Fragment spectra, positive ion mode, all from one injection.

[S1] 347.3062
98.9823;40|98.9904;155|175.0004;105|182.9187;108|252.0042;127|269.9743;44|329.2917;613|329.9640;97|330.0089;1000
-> Best ion formula, uncertain: C20H44O2P+. A better scan would help confirm this. Elutes at 190 s.

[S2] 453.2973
109.0042;31|327.2888;1000 = C20H39O3+|435.2807;314
-> Ion C22H46O7P+, likely [M+H]+ of C22H45O7P; structure open. A better scan would help confirm this. Elutes at 191 s.
Structure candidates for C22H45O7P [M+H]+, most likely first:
CCCCCCCCCCCCCCCCC(=O)OCC(O)COP(=O)(OC)OC (in silico) 0.11
not listed 0.89

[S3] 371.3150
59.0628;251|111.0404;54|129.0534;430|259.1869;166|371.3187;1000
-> Ion formula C22H43O4+; adduct and structure open. Elutes at 200 s.

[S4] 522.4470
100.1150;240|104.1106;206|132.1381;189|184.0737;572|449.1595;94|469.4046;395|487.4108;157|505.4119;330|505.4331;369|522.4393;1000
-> Precursor loses H2O + NH3 to 487.4108. Small ions: 132.1381 C7H18NO+. No formula scored well. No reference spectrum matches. Elutes at 201 s.

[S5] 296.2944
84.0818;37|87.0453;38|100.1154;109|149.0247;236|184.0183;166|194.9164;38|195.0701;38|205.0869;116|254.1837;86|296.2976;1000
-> Small ions: 87.0453 C4H7O2+, 84.0818 C5H10N+. No formula scored well. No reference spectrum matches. Elutes at 203 s.

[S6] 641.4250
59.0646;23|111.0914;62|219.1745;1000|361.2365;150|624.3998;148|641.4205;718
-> Precursor loses NH3 to 624.3998. Candidate ion formulas, none certain: C36H57N4O6+ (score 0.21, explains 93%). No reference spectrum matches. Elutes at 204 s.

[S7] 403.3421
236.9361;41|236.9807;163|385.3308;1000 = C23H45O4+ (H2O lost)|403.3450;451 = C23H47O5+ precursor
-> Ion C23H47O5+, likely [M+H]+ of C23H46O5; structure open. A better scan would help confirm this. Elutes at 206 s.
Structure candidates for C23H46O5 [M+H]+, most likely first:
[3-hydroxy-2,2-bis(hydroxymethyl)propyl] octadecanoate, CCCCCCCCCCCCCCCCCC(=O)OCC(CO)(CO)CO 0.13
CC(CCC(C(=O)OCC(CO)(CO)CO)C(C)CC(C)(C)C)CC(C)(C)C 0.03
not listed 0.84

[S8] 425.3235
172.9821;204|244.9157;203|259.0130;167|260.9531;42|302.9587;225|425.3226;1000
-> Ion formula C23H46NaO5+; adduct and structure open. This ion alone may not settle the call. Elutes at 206 s.

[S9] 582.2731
215.1443;28|223.0503;121 = C4H17O6P2+|279.1109;30|279.1314;39|397.0463;23|397.0659;23|453.1239;127 = C21H27O7P2+|509.1860;324 = C25H35O7P2+ (C4H11N lost)|565.2488;1000 = C29H43O7P2+ (NH3 lost)|582.2712;235 = C29H46NO7P2+ precursor
-> Best ion formula, uncertain: C29H46NO7P2+. Elutes at 207 s.

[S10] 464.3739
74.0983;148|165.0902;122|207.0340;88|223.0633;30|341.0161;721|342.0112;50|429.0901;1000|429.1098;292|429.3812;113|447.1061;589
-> Likely siloxane background ion. Elutes at 209 s.

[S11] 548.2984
119.0857;256 = C9H11+|133.0648;55 = C9H9O+|235.1439;29|251.1985;46|263.1326;125 = C18H17NO+•|411.1722;58|531.2764;1000 = C33H39O6+ (NH3 lost)|548.3003;45 = C33H42NO6+ precursor
-> Ion C33H42NO6+, likely [M+NH4]+ of C33H38O6; structure open. Elutes at 209 s.

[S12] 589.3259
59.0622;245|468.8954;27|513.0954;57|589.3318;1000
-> Best ion formula, uncertain: C35H45N2O6+. This ion alone may not settle the call. Elutes at 209 s.

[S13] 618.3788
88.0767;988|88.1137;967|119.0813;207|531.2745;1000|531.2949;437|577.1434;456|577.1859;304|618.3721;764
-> Small ions: 119.0813 C4H11N2O2+, 88.0767 C4H10NO+. No formula scored well. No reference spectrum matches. Elutes at 209 s.

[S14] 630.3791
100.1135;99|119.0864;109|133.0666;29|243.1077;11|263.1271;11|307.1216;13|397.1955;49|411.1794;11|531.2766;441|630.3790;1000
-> Small ions: 119.0864 C9H11+, 100.1135 C6H14N+. No formula scored well. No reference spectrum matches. Elutes at 210 s.

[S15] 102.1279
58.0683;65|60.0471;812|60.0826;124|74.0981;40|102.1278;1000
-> Best ion formula, uncertain: C6H16N+. Elutes at 211 s.

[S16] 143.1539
59.0634;114|60.0418;6|60.0910;5|83.0011;9|83.0055;8|84.0818;82 = C5H10N+ (C3H9N lost)|101.1070;108 = C5H13N2+ (C3H6 lost)|102.0939;7|143.1539;1000 = C8H19N2+ precursor
-> Ion C8H19N2+, likely [M+H]+ of C8H18N2; structure open. Elutes at 211 s.
Structure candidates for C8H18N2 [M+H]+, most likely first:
N,N'-di(propan-2-yl)ethene-1,2-diamine, CC(C)NC=CNC(C)C 0.06
N,N'-di(propan-2-yl)ethanimidamide, CC(=NC(C)C)NC(C)C 0.06
not listed 0.88

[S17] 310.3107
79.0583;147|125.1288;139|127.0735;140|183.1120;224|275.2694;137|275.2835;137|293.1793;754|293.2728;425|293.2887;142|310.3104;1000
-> Best ion formula, uncertain: C20H40NO+. A better scan would help confirm this. Elutes at 213 s.

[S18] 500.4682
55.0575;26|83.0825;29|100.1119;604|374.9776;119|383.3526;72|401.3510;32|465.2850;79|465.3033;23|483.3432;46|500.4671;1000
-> Candidate ion formulas, none certain: C30H62NO4+ (score 0.58, explains 46%). If C30H62NO4+: main product ions: 383.3526 C24H47O3+, 100.1119 C6H14N+. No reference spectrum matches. Elutes at 214 s.

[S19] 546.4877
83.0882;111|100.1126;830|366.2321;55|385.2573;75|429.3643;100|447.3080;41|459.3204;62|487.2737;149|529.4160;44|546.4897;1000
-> Small ions: 100.1126 C6H14N+. Candidate ion formulas, none certain: C35H64NO3+ (score 0.38, explains 40%). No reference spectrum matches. Elutes at 214 s.

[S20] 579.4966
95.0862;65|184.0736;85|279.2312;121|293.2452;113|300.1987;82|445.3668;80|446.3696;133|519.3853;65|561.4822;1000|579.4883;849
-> Best ion formula, uncertain: C36H67O5+. Elutes at 215 s.

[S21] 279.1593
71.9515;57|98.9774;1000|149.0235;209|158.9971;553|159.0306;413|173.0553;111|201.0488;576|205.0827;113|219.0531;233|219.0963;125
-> Probably not a sample metabolite as such: calcium adduct ion, CaC10H27N2O4+. Elutes at 216 s.

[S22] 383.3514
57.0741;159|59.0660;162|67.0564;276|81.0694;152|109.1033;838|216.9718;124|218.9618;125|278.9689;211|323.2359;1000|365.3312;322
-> Best ion formula, uncertain: C24H47O3+. Elutes at 217 s.

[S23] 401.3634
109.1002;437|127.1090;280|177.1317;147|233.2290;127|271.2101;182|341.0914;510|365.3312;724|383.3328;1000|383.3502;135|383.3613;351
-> Ion formula C24H49O4+; adduct and structure open. A better scan would help confirm this. Elutes at 217 s.

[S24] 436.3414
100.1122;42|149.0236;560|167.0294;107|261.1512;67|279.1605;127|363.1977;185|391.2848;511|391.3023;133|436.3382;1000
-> Precursor loses C2H7N to 391.2848. Small ions: 100.1122 C6H14N+. No formula scored well. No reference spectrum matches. Elutes at 217 s.

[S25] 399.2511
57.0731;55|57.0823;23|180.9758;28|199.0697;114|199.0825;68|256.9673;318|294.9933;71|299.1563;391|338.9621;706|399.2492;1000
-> Best ion formula, uncertain: C18H40O7P+. Some main peaks are unassigned, so the spectrum may be mixed. Elutes at 219 s.

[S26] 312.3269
74.0957;154 = C4H12N+|84.0817;41 = C5H10N+|88.0736;112|88.1134;140 = C5H14N+|98.9826;30|100.1070;60|210.1374;43|256.2632;429 = C16H34NO+ (C4H8 lost)|295.1720;205|312.3266;1000 = C20H42NO+ precursor
-> Ion C20H42NO+, likely [M+H]+ of C20H41NO; structure open. Elutes at 221 s.
Structure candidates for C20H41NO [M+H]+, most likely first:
N-butylhexadecanamide, CCCCCCCCCCCCCCCC(=O)NCCCC 0.42
Palmitamide, N-isobutyl-, CCCCCCCCCCCCCCCC(=O)NCC(C)C 0.03
not listed 0.55

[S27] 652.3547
219.1749;51 = C15H23O+|361.1010;60|467.1320;46|467.1488;34|523.1968;214|579.2681;232 = C30H45O7P2+ (C4H11N lost)|635.3276;1000 = C34H53O7P2+ (NH3 lost)
-> Best ion formula, uncertain: C34H56NO7P2+. Elutes at 222 s.

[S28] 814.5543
184.0732;156 = C5H15NO4P+|496.3434;12 = C24H51NO7P+|644.4316;23 = C34H63NO8P+|669.3846;11|710.4018;14|754.3757;14|778.5434;71 = C44H77NO8P+ (2 H2O lost)|796.5466;238 = C44H79NO9P+ (H2O lost)|811.9126;18|814.5587;1000 = C44H81NO10P+ precursor
-> Best ion formula, uncertain: C44H81NO10P+. Class: Glycerophospholipids. Elutes at 226 s.

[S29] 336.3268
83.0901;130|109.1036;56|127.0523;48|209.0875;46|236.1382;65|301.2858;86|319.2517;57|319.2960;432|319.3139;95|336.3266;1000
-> Ion formula C22H42NO+; adduct and structure open. A better scan would help confirm this. Elutes at 227 s.

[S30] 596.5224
279.2336;76 = C18H31O2+|281.2491;77 = C18H33O2+|467.1420;65|515.4777;126|523.1997;124|543.4747;194|561.4871;1000 = C36H65O4+ (H2O + NH3 lost)|579.2623;861|579.4988;437 = C36H67O5+ (NH3 lost)|596.5252;135 = C36H70NO5+ precursor
-> Best ion formula, uncertain: C36H70NO5+. This ion alone may not settle the call. Elutes at 228 s.

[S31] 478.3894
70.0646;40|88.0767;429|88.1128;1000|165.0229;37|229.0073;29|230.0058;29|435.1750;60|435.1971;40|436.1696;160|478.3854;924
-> Candidate ion formulas, none certain: C29H52NO4+ (score 0.68, explains 55%). If right, neutral C29H51NO4, [M+H]+. If C29H52NO4+: main product ions: 88.1128 C5H14N+, 88.0767 C4H10NO+, 70.0646 C4H8N+. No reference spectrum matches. Elutes at 229 s.

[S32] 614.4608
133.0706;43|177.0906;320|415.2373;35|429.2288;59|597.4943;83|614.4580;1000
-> Candidate ion formulas, none certain: C34H64NO8+ (score 0.14, explains 50%). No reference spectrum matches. Elutes at 230 s.

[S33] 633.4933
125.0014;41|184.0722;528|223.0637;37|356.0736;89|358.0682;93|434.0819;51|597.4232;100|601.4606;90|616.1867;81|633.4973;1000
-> Ion formula C34H70N2O6P+; adduct and structure open. A better scan would help confirm this. Elutes at 233 s.

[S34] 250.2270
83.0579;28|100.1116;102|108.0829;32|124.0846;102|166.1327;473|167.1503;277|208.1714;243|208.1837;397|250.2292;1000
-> Best ion formula, uncertain: C15H28N3+. A better scan would help confirm this. Elutes at 234 s.

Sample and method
Run type: pooled QC
Method: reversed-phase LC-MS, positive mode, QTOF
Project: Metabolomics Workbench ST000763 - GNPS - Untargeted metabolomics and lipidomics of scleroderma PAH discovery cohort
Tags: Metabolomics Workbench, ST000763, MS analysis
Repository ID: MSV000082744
